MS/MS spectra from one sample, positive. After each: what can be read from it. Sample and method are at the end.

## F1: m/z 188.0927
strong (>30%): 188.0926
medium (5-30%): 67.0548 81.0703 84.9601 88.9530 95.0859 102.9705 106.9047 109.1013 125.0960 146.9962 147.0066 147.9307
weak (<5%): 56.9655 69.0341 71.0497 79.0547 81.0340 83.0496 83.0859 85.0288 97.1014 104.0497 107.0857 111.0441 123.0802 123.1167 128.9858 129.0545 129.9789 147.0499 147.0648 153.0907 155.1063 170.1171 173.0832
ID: Small ions: 147.0648 C6H11O4+, 129.0545 C6H9O3+, 125.0960 C8H13O+, 123.0802 C8H11O+, 111.0441 C6H7O2+, 109.1013 C8H13+. No formula scored well. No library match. Elutes at 9.1 min.

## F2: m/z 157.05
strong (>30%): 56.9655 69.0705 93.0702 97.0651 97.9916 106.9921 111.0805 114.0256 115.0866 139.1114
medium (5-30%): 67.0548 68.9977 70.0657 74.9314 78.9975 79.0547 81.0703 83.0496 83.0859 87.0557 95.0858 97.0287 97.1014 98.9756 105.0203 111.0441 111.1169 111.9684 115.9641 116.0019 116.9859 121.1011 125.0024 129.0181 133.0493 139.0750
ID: Small ions: 129.0181 C5H5O4+, 111.0441 C6H7O2+, 97.0651 C6H9O+, 97.0287 C5H5O2+. No formula scored well. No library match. Elutes at 9.2 min.

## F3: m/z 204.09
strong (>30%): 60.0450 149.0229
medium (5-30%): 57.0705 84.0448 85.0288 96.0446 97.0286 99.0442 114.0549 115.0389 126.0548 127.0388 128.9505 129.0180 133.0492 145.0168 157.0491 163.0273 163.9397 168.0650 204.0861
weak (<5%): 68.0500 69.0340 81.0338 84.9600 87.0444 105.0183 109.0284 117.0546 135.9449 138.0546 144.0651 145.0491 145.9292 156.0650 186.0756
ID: Small ions: 96.0446 C5H6NO+, 84.0448 C4H6NO+. No formula scored well. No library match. Elutes at 9.2 min.

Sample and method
Source: Aspergillus wentii
Acquired on: Q Exactive
Title: FAC-MS A terreus
